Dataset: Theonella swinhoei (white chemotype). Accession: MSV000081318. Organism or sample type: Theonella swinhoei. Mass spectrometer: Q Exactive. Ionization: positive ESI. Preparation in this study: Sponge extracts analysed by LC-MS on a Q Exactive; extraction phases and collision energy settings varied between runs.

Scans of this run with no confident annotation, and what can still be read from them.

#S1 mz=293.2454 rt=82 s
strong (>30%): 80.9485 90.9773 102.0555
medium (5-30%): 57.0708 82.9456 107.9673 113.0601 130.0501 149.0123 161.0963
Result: Not annotated.

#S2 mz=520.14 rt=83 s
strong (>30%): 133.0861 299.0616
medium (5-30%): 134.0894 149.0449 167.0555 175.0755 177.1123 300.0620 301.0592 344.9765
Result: Reads as siloxane background ion. This scan alone may not settle the call.

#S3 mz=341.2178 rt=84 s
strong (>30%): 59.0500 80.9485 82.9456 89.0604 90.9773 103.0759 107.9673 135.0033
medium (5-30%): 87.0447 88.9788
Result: Small ions: 103.0759 C5H11O2+, 89.0604 C4H9O2+, 87.0447 C4H7O2+, 59.0500 C3H7O+.

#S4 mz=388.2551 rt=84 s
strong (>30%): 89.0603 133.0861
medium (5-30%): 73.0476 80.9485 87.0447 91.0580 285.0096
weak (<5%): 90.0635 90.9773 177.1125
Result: Small ions: 89.0603 C4H9O2+, 87.0447 C4H7O2+.

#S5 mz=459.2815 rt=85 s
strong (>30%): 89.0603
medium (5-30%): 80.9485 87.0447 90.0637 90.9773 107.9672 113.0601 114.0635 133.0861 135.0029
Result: Small ions: 113.0601 C6H9O2+, 89.0603 C4H9O2+, 87.0447 C4H7O2+.

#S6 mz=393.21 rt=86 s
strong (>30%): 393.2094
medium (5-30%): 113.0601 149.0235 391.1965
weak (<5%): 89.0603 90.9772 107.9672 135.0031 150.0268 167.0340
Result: Small ions: 113.0601 C6H9O2+, 89.0603 C4H9O2+.

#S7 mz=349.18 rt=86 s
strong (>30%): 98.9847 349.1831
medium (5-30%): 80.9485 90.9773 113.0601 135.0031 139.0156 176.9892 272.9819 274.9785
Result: Small ions: 113.0601 C6H9O2+.

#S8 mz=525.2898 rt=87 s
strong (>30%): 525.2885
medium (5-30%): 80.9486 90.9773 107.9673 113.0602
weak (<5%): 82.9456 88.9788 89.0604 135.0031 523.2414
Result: Small ions: 113.0602 C6H9O2+, 89.0604 C4H9O2+.
